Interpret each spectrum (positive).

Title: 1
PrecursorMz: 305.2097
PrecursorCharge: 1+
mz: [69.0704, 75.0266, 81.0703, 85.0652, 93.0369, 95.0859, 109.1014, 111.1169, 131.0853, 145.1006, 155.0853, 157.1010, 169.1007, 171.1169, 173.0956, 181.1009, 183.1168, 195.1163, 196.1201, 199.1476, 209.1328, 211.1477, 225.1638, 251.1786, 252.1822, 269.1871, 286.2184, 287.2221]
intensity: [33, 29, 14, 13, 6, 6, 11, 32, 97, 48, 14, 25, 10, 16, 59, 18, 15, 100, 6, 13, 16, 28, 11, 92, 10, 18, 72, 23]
ion: ["C5H9+", null, "C6H9+", "C5H9O+", null, "C7H11+", "C8H13+ (C11H16O3 lost)", "C8H15+ (C11H14O3 lost)", "C10H11+ (C9H18O3 lost)", "C11H13+ (C8H16O3 lost)", "C12H11+ (C7H18O3 lost)", "C12H13+ (C7H16O3 lost)", null, "C13H15+ (C6H14O3 lost)", "C12H13O+ (C7H16O2 lost)", null, null, null, null, "C15H19+ (C4H10O3 lost)", "C16H17+ (C3H12O3 lost)", "C16H19+ (C3H10O3 lost)", "C17H21+ (C2H8O3 lost)", "C19H23+ (3 H2O lost)", null, null, null, null]
ID: Ion C19H29O3+, likely [M+H]+ of C19H28O3; structure open. Eluted at 546 s.

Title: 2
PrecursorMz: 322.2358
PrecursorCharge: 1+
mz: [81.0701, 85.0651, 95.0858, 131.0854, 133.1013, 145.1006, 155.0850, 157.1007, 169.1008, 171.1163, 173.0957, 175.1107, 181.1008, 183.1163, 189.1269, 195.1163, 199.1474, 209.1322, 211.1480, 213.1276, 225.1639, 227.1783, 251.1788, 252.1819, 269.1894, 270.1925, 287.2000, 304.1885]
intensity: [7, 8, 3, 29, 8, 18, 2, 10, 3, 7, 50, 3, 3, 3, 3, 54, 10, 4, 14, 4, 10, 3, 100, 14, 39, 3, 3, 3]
ion: ["C6H9+", "C5H9O+", null, "C10H11+ (C9H21NO3 lost)", "C10H13+ (C9H19NO3 lost)", "C11H13+ (C8H19NO3 lost)", null, "C12H13+ (C7H19NO3 lost)", null, "C13H15+ (C6H17NO3 lost)", "C12H13O+ (C7H19NO2 lost)", null, null, null, null, null, null, null, "C16H19+ (C3H13NO3 lost)", null, "C17H21+ (C2H11NO3 lost)", null, "C19H23+ (H9NO3 lost)", null, "C19H25O+ (2 H2O + NH3 lost)", null, null, null]
ID: Ion C19H32NO3+, likely [M+NH4]+ of C19H28O3; structure open. Eluted at 547 s.
Structure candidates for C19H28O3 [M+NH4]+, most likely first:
7a hydroxy dhea, CC12CCC3C(C(O)C=C4CC(O)CCC43C)C1CCC2=O: 35%
CC12CCC3C(CC=C4C(O)CCCC43CO)C1CCC2=O: 6%
CC12CCC3C(CC(O)C4=CCCCC43CO)C1CCC2=O: 5%
CC12CC(O)C3C(CC=C4CC(O)CCC43C)C1CCC2=O: 4%
something else: 50%

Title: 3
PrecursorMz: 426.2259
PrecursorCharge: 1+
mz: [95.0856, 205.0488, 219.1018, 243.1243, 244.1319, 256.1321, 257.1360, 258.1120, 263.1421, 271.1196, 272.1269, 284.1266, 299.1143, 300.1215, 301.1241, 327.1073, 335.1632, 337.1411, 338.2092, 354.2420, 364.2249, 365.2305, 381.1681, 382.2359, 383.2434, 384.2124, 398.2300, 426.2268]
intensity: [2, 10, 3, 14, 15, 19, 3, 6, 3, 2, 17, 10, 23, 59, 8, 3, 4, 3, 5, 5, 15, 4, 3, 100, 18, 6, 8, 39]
ion: [null, "C11H9O4+", null, "C15H17NO2+•", null, "C16H18NO2+ (C9H14O3 lost)", null, "C15H16NO3+ (C10H16O2 lost)", null, null, "C16H18NO3+ (C9H14O2 lost)", null, "C17H17NO4+•", null, null, null, null, null, null, "C23H32NO2+ (C2O3 lost)", null, null, null, "C24H32NO3+ (CO2 lost)", null, null, null, "C25H32NO5+ precursor"]
ID: Ion C25H32NO5+, likely [M+H]+ of C25H31NO5; structure open. Eluted at 547 s.
Structure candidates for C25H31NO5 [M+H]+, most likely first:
7-(2-hydroxyethyl)-monascorubramine, CC=CC1=CC2=CC3=C(C(=O)CCCCCCC)C(=O)OC3(C)C(=O)C2=CN1CCO: 48%
something else: 52%

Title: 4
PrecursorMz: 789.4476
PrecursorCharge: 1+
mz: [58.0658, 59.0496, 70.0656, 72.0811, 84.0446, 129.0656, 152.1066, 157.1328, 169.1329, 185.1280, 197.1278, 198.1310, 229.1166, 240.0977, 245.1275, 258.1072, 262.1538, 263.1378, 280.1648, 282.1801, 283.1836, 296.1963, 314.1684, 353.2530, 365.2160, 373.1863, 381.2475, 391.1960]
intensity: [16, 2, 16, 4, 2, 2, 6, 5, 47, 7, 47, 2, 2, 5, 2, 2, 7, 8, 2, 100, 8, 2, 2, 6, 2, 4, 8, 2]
ion: ["C3H8N+", null, "C4H8N+", null, null, null, "C9H14NO+", "C8H17N2O+", "C9H17N2O+", "C9H17N2O2+", "C10H17N2O2+", null, null, "C10H14N3O4+", null, null, null, null, null, "C14H24N3O3+", null, null, null, null, null, null, "C18H37O8+", null]
ID: Tentative composition C38H61N8O10+. Eluted at 547 s.

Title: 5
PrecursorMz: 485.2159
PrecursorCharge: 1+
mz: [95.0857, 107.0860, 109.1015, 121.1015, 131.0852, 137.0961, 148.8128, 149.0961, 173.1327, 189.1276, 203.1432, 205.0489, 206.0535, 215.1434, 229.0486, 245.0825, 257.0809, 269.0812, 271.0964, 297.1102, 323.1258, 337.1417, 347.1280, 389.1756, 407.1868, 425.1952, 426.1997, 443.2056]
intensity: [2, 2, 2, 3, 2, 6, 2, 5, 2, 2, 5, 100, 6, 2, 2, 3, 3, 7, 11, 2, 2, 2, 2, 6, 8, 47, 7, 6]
ion: [null, null, null, null, null, "C9H13O+", null, "C10H13O+", null, null, "C14H19O+", "C11H9O4+", null, null, null, null, null, "C16H13O4+", "C16H15O4+", null, null, null, null, "C25H25O4+ (C2H8O4 lost)", null, "C25H29O6+ (C2H4O2 lost)", null, "C25H31O7+ (C2H2O lost)"]
ID: Ion C27H33O8+, likely [M+H]+ of C27H32O8; structure open. Eluted at 547 s.
Structure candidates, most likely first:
Chrodrimanin B, CC(=O)OC1c2c3c(cc(O)c2C(=O)OC1C)OC1(C)C(O)CC2C(C)(C)C(=O)C=CC2(C)C1C3 as [M+H]+: 21%
CC(=O)OC1c2c3c(cc(O)c2C(=O)OC1C)OC1(C)CCC2(O)C(C)(C)C4(O)CCC2(C)C1(C3)O4 as [M+H-H2O]+: 4%
something else: 75%

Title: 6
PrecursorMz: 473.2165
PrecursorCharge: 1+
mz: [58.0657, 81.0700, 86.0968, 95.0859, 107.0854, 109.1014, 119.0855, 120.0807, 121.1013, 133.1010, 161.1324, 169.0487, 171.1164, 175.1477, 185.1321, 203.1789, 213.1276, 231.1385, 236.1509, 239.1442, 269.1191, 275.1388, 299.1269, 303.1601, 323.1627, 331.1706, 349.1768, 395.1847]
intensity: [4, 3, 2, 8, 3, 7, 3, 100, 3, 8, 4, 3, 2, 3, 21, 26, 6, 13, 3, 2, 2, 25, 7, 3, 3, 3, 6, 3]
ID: Low-mass fragments fit 133.1010 C10H13+, 120.0807 C8H10N+, 109.1014 C8H13+, 95.0859 C7H11+. Commonly read as 120.0807 (phenylalanine immonium), though other structures fit. Ranked ion formulas (unconfirmed): C27H29N4O4+ (97% of fragment height). Eluted at 548 s.

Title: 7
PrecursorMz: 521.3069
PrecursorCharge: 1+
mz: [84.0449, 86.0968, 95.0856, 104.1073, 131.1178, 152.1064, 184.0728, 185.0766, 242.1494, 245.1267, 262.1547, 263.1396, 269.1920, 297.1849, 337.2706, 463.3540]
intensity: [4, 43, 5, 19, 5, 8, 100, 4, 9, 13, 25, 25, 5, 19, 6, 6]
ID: Low-mass fragments fit 131.1178 C6H15N2O+, 104.1073 C5H14NO+, 95.0856 C7H11+, 86.0968 C5H12N+. Commonly read as 104.1073 (choline), though other structures fit. Ranked ion formulas (unconfirmed): C25H41N6O6+ (96% of fragment height). Eluted at 550 s.

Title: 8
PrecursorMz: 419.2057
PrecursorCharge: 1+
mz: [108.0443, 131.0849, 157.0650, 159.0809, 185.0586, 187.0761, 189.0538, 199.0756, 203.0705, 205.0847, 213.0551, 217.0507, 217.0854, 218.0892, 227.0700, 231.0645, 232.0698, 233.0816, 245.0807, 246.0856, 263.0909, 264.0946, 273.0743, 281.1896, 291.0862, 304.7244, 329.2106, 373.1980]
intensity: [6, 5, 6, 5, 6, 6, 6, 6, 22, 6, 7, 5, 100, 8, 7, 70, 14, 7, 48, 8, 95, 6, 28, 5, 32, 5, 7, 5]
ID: Low-mass fragments fit 131.0849 C10H11+, 108.0443 C6H6NO+. Eluted at 550 s.

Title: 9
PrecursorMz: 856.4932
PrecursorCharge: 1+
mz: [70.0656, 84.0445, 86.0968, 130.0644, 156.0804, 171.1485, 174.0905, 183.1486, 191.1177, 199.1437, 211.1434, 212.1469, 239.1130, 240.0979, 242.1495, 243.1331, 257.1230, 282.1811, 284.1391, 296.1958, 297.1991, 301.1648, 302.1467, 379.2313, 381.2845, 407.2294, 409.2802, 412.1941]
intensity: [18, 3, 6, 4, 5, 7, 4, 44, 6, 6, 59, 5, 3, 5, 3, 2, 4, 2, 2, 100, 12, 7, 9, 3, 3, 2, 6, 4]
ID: Low-mass fragments fit 86.0968 C5H12N+, 70.0656 C4H8N+. Commonly read as 70.0656 (proline immonium), though other structures fit. Eluted at 552 s.

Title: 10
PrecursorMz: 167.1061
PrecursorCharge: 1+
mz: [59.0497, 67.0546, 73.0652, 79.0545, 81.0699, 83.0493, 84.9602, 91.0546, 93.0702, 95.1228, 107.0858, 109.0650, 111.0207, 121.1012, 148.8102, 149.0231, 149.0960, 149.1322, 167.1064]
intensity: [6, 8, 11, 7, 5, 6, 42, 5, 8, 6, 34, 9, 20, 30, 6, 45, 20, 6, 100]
ion: ["C3H7O+ (C7H8O lost)", "C5H7+ (C5H8O2 lost)", "C4H9O+ (C6H6O lost)", "C6H7+ (C4H8O2 lost)", "C6H9+ (C4H6O2 lost)", "C5H7O+ (C5H8O lost)", null, "C7H7+ (C3H8O2 lost)", "C7H9+ (C3H6O2 lost)", null, "C8H11+ (C2H4O2 lost)", "C7H9O+ (C3H6O lost)", null, "C9H13+ (CH2O2 lost)", null, null, "C10H13O+ (H2O lost)", null, "C10H15O2+ precursor"]
ID: Ion C10H15O2+, likely [M+H]+ of C10H14O2; structure open. Eluted at 552 s.
Structure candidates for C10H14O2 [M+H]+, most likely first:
C=C(C)C1CC(=O)C2(C)OC2C1: 18%
Nepetalactone, CC1=COC(=O)C2C(C)CCC12: 11%
Wine lactone, CC1=CC2OC(=O)C(C)C2CC1: 7%
something else: 64%

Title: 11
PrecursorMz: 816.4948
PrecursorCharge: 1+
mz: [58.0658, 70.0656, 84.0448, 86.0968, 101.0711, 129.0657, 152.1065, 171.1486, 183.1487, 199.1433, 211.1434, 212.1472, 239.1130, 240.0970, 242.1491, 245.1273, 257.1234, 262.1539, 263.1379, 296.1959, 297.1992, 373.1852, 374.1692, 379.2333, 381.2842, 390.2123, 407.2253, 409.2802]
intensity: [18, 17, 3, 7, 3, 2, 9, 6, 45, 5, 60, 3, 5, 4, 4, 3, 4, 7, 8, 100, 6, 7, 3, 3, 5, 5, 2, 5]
ion: ["C3H8N+", "C4H8N+", null, "C5H12N+", null, null, "C9H14NO+", "C9H19N2O+", "C10H19N2O+", "C10H19N2O2+", "C11H19N2O2+", null, null, null, null, null, null, "C14H20N3O2+", "C14H19N2O3+", "C15H26N3O3+", null, null, null, null, null, null, null, null]
ID: Tentative composition C40H66N9O9+. Eluted at 553 s.

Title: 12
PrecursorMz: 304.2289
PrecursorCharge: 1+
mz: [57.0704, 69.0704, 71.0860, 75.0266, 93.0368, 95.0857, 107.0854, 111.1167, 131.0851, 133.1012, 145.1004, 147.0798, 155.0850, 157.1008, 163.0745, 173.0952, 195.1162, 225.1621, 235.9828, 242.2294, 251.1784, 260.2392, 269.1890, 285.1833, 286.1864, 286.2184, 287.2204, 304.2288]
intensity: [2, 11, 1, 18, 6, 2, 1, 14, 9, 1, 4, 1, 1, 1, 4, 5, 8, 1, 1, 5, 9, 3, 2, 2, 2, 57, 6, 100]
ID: Precursor loses H2O to 286.2184. Low-mass fragments fit 111.1167 C8H15+, 69.0704 C5H9+. Eluted at 553 s.

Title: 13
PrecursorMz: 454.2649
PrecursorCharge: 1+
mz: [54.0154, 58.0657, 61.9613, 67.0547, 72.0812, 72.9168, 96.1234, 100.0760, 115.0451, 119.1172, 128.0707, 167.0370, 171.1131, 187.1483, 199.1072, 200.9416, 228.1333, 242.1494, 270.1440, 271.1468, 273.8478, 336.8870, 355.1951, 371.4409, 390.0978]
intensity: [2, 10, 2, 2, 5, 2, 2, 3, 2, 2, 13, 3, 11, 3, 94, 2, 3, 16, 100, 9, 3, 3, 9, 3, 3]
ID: Low-mass fragments fit 171.1131 C8H15N2O2+, 128.0707 C6H10NO2+, 72.0812 C4H10N+, 58.0657 C3H8N+. Ranked ion formulas (unconfirmed): C21H36N5O6+ (74% of fragment height). Eluted at 553 s.

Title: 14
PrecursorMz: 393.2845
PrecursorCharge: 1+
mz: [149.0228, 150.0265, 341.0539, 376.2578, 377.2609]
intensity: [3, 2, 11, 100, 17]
ion: [null, null, null, "C21H34N3O3+ (NH3 lost)", null]
ID: Tentative composition C21H37N4O3+. Eluted at 554 s.
Structure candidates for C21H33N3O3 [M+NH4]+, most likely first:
CC(C)(C)C(=O)Nc1cc(NC(=O)C(C)(C)C)cc(NC(=O)C(C)(C)C)c1: 25%
something else: 75%

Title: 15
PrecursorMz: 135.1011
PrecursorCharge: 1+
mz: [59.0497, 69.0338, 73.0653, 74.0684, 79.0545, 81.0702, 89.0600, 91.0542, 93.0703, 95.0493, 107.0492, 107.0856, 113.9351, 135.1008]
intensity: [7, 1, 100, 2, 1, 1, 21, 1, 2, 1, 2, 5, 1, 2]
ion: ["C3H7O+ (C3H8O2 lost)", null, "C4H9O+ (*CCOCC)", null, null, null, "C4H9O2+ (C2H6O lost)", null, null, null, null, null, null, "C6H15O3+ precursor"]
ID: Likely 2-(2-Ethoxyethoxy)ethanol, CCOCCOCCO (C6H14O3, [M+H]+). Likely class: Organooxygen compounds. Eluted at 556 s.
Structure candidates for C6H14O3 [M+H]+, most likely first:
2-(2-Ethoxyethoxy)ethanol, CCOCCOCCO: 80%
something else: 20%

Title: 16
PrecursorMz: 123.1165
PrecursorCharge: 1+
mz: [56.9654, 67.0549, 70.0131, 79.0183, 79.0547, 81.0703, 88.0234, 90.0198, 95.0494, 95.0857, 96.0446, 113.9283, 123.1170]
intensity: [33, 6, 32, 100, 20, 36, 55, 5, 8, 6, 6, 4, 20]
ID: Tentative composition C9H15+. May be an in-source fragment. Much of the strong signal is not assigned to this ion. Eluted at 557 s.

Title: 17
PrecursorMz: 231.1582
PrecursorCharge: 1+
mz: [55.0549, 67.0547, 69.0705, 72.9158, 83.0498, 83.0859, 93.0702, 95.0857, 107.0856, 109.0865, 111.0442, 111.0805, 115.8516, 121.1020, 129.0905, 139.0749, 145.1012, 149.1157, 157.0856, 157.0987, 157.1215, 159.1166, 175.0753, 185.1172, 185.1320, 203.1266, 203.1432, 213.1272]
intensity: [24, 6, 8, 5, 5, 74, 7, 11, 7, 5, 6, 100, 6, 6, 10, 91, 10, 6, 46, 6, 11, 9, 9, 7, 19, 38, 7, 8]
ion: ["C4H7+ (C8H16O4 lost)", "C5H7+ (C7H16O4 lost)", "C5H9+ (C7H14O4 lost)", null, "C5H7O+ (C7H16O3 lost)", "C6H11+ (C6H12O4 lost)", "C7H9+ (C5H14O4 lost)", "C7H11+ (C5H12O4 lost)", "C8H11+ (C4H12O4 lost)", null, "C6H7O2+ (C6H16O2 lost)", "C7H11O+ (C5H12O3 lost)", null, "C9H13+ (C3H10O4 lost)", "C7H13O2+ (C5H10O2 lost)", null, "C11H13+ (CH10O4 lost)", null, "C8H13O3+ (C4H10O lost)", null, "C9H17O2+ (C3H6O2 lost)", "C12H15+ (H8O4 lost)", null, "C10H17O3+ (C2H6O lost)", null, "C10H19O4+ (C2H4 lost)", null, null]
ID: Tentatively Diethyl suberate, CCOC(=O)CCCCCCC(=O)OCC (C12H22O4, [M+H]+). Likely class: Fatty Acyls. Eluted at 557 s.
Structure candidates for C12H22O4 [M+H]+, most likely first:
Diethyl suberate, CCOC(=O)CCCCCCC(=O)OCC: 54%
something else: 46%

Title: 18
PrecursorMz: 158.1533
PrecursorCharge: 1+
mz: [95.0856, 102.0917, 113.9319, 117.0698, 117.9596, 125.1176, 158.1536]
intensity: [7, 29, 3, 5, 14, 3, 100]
ion: ["C7H11+ (C2H9NO lost)", "C5H12NO+ (C4H8 lost)", null, null, null, null, "C9H20NO+ precursor"]
ID: Ion C9H20NO+, likely [M+H]+ of C9H19NO; structure open. Eluted at 558 s.

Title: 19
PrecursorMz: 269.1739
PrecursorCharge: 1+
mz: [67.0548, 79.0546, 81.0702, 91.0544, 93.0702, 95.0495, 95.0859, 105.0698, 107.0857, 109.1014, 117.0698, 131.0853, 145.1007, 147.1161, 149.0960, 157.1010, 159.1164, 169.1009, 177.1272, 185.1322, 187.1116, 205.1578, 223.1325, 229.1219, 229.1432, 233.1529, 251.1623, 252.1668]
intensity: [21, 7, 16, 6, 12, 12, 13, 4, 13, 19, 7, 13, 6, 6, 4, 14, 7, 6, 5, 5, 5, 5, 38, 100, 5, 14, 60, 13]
ion: ["C5H7+", "C6H7+ (C9H18O4 lost)", "C6H9+ (C9H16O4 lost)", "C7H7+ (C8H18O4 lost)", "C7H9+ (C8H16O4 lost)", "C6H7O+ (C9H18O3 lost)", "C7H11+ (C8H14O4 lost)", "C8H9+ (C7H16O4 lost)", "C8H11+ (C7H14O4 lost)", "C8H13+ (C7H12O4 lost)", "C9H9+ (C6H16O4 lost)", "C10H11+ (C5H14O4 lost)", "C11H13+ (C4H12O4 lost)", "C11H15+ (C4H10O4 lost)", "C10H13O+ (C5H12O3 lost)", "C12H13+ (C3H12O4 lost)", "C12H15+ (C3H10O4 lost)", "C13H13+ (C2H12O4 lost)", "C12H17O+ (C3H8O3 lost)", "C14H17+ (CH8O4 lost)", "C13H15O+ (C2H10O3 lost)", "C14H21O+ (CH2O2 + H2O lost)", "C13H19O3+ (C2H6O lost)", null, "C12H21O4+ (C3H4 lost)", "C15H21O2+ (2 H2O lost)", null, null]
ID: Composition C15H25O4+; not identified further. Eluted at 558 s.

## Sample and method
Organisms in the study include: Bacteria, Fungi
Instrument: Q Exactive Plus
Study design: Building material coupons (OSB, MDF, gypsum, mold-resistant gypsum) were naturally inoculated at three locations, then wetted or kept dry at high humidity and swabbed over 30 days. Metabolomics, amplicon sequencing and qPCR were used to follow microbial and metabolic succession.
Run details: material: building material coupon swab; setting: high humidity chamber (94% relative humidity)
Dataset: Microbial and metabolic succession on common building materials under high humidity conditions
